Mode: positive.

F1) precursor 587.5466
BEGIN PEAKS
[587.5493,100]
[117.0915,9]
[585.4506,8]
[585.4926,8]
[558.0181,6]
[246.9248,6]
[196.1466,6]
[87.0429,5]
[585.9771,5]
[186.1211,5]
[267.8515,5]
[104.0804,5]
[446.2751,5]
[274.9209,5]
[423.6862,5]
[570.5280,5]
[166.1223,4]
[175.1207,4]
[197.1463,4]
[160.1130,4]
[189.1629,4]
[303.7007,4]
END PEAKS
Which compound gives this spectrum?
Composition C36H72N2NaO2+; not identified further. This ion alone may not settle the call. It comes off at 9.0 min.

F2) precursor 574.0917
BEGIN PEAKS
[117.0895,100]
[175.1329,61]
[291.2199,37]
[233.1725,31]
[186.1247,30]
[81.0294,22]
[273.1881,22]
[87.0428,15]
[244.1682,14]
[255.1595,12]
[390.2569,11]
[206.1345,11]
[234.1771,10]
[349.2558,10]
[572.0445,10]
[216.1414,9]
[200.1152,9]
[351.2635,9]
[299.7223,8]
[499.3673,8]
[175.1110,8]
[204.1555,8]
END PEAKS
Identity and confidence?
No formula scored well. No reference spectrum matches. It comes off at 9.0 min.

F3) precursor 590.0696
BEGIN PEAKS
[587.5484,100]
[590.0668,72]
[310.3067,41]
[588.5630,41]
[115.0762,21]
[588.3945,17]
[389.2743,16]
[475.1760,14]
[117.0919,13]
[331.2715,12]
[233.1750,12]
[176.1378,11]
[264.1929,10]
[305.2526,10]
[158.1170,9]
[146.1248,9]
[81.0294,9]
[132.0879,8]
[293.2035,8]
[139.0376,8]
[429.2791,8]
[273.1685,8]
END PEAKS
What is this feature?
Reads as inorganic or metal-containing ion. This scan alone may not settle the call. (p = 0.77). It comes off at 9.0 min.

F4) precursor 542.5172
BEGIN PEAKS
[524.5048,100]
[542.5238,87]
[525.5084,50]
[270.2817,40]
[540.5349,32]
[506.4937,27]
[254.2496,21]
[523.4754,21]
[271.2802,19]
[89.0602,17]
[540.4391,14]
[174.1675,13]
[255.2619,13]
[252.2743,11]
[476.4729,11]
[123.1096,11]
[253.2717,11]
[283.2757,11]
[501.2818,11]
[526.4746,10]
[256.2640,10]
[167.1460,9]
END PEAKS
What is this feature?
Neutral losses: H2O to 524.5048, 2 H2O to 506.4937. By mass alone: 89.0602 C4H9O2+. Commonly read as 89.0602 (polyethylene glycol unit), though other structures fit. No formula scored well. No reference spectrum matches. It comes off at 9.0 min.

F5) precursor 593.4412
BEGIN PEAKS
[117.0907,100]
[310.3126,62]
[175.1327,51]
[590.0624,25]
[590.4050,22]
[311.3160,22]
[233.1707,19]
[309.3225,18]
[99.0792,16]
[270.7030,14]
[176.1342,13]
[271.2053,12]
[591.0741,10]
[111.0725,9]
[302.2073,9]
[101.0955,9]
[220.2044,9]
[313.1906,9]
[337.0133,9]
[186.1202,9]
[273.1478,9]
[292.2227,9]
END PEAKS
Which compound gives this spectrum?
Ion formula probably C35H61O7+. Some main peaks are unassigned, so the spectrum may be mixed. It comes off at 9.1 min.

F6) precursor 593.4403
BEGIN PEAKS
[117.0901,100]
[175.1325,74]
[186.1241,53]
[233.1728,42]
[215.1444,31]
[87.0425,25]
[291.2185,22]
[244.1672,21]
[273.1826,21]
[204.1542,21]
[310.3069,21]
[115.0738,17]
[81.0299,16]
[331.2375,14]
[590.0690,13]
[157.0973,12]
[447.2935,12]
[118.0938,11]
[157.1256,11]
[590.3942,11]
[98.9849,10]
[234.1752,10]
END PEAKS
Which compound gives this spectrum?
A weak lead: HexCer 24:1;O3, C30H57NO9, [M+NH4]+. This scan alone may not settle the call. (p = 0.65). It comes off at 9.1 min.
Peak formulas, by exact mass: 447.2935: C23H43O8+ | 291.2185: C18H29NO2+• | 175.1325: C9H19O3+ | 157.0973: C7H13N2O2+ | 117.0901: C6H13O2+

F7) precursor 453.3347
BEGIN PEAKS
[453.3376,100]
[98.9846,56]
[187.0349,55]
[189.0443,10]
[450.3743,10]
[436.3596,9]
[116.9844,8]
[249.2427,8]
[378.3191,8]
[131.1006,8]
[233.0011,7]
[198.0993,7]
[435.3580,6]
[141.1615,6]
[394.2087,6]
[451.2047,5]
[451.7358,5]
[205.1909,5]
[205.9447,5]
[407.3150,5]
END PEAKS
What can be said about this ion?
Ion formula probably C30H45O3+. This scan alone may not settle the call. Some main peaks are unassigned, so the spectrum may be mixed. It comes off at 9.2 min.

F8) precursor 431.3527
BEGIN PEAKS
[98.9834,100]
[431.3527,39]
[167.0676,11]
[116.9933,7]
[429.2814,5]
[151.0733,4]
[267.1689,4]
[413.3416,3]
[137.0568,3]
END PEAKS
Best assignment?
Ion formula probably C28H47O3+. This scan alone may not settle the call. Some main peaks are unassigned, so the spectrum may be mixed. It comes off at 9.2 min.

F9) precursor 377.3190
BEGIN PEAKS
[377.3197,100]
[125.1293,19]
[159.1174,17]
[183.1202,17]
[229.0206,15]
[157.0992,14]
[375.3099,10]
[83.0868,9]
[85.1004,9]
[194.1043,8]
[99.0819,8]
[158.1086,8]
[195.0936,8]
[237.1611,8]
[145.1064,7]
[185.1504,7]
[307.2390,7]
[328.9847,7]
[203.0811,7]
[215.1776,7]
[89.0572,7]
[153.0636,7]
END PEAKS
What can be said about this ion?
Composition C28H41+; not identified further. This scan alone may not settle the call. It comes off at 9.2 min.

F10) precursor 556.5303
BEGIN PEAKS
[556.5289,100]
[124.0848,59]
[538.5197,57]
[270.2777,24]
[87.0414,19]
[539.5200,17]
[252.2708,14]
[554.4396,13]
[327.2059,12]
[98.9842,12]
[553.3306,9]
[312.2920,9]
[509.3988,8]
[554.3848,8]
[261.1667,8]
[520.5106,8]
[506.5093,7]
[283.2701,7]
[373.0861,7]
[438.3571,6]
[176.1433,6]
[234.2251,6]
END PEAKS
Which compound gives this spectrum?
Ion formula probably C34H70NO4+. It comes off at 9.2 min.

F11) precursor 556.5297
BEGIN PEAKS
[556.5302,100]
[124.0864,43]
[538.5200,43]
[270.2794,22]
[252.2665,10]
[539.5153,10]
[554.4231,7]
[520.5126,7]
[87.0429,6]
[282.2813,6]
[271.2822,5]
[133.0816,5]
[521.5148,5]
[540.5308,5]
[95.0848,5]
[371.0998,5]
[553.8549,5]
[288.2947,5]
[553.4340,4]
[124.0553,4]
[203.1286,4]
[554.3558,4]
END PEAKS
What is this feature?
Composition C34H70NO4+; not identified further. This scan alone may not settle the call. It comes off at 9.2 min.

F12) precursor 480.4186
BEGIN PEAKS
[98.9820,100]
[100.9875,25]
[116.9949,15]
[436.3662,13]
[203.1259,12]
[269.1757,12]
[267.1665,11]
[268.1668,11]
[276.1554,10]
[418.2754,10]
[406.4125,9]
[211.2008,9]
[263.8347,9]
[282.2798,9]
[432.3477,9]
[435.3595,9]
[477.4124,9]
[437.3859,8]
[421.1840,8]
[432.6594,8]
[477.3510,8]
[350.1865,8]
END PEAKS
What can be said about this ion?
Ion formula probably C26H59NO4P+. This scan alone may not settle the call. It comes off at 9.3 min.

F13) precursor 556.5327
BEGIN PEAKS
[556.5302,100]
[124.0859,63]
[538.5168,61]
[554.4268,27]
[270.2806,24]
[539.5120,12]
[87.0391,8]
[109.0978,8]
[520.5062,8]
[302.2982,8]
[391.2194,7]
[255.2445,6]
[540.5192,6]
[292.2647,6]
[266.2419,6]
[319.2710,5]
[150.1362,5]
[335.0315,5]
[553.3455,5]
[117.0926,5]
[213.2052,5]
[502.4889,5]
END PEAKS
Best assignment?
Composition C34H70NO4+; not identified further. This scan alone may not settle the call. It comes off at 9.3 min.

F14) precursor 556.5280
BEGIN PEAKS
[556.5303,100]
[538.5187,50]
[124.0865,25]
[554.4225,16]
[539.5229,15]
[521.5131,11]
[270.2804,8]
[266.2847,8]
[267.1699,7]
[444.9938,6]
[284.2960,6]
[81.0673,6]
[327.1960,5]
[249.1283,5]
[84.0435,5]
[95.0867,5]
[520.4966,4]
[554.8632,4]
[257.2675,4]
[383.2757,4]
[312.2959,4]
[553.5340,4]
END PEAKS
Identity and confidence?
Ion formula probably C34H70NO4+. It comes off at 9.3 min.

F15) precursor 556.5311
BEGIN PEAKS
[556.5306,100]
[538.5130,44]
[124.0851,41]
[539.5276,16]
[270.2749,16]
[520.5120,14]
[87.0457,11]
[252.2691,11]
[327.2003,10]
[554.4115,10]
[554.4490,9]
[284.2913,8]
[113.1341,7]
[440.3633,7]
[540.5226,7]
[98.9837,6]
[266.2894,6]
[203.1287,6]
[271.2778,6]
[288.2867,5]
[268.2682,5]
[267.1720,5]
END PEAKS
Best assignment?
Ion formula probably C34H70NO4+. It comes off at 9.3 min.

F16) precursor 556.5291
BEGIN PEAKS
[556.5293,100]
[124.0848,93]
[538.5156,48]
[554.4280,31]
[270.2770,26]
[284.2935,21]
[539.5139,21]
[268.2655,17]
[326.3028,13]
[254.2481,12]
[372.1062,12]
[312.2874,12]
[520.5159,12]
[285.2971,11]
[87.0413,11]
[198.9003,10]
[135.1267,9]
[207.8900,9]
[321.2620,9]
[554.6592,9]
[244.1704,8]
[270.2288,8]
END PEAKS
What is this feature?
Ion formula probably C34H70NO4+. It comes off at 9.4 min.

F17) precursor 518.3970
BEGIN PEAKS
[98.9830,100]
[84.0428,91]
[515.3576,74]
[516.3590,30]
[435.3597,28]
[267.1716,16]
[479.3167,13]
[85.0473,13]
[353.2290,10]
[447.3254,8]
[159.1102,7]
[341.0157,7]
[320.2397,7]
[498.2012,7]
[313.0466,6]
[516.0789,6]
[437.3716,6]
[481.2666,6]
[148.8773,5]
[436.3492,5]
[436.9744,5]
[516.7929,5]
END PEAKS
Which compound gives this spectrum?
Ion formula probably C33H53NNaO2+. This ion alone may not settle the call. (p = 0.73). It comes off at 9.4 min.
Peak formulas, by exact mass: 267.1716: C17H24NaO+ | 84.0428: C2H7NNaO+

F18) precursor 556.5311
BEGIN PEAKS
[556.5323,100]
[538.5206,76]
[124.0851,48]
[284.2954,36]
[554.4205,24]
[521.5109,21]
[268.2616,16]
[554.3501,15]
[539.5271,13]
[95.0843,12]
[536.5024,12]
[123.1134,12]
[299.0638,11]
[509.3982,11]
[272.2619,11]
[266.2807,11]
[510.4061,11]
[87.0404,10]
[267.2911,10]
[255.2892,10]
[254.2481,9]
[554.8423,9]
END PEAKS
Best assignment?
A weak lead: Cer 34:0;O3, C34H69NO4, [M+H]+. It comes off at 9.4 min.

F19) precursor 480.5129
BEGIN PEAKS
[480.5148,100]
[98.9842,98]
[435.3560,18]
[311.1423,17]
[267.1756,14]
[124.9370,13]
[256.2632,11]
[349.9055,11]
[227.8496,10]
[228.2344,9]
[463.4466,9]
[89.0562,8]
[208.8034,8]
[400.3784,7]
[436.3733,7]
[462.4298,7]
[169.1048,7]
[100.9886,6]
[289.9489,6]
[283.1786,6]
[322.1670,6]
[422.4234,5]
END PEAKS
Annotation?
Ion formula probably C32H66NO+. This scan alone may not settle the call. It comes off at 9.4 min.

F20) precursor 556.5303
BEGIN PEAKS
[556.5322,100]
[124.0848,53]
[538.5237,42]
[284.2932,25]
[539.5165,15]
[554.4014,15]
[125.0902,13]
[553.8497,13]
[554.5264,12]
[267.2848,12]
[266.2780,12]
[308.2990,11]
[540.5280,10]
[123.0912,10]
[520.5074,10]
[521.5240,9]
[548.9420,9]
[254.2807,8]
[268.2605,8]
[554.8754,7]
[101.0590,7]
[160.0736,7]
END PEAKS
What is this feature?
Ion formula probably C34H70NO4+. It comes off at 9.4 min.

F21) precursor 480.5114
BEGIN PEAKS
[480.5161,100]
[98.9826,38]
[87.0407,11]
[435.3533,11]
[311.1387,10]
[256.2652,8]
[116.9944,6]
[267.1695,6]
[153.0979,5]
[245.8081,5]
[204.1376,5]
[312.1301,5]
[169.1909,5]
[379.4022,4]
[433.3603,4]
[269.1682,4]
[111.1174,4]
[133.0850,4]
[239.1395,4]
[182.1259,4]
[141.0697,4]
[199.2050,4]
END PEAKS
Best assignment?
Ion formula probably C32H66NO+. This scan alone may not settle the call. It comes off at 9.5 min.

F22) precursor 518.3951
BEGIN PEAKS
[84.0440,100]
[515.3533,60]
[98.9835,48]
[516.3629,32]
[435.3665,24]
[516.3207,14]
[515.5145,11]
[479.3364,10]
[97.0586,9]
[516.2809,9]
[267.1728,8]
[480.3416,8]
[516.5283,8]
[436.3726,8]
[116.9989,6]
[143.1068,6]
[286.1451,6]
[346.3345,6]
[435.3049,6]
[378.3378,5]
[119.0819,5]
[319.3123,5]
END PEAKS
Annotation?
Ion formula probably C33H53NNaO2+. This ion alone may not settle the call. It comes off at 9.5 min.

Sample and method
Organism: Homo sapiens
Instrument: maXis impact HD
Study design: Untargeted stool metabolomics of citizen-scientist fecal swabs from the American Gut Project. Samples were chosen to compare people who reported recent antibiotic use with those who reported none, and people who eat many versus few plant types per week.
Extract: 90% ethanol-water
Method: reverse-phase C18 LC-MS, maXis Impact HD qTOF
Material: stool (fecal swab)
Data set: American Gut Phase 1 - Metabolomics
MassIVE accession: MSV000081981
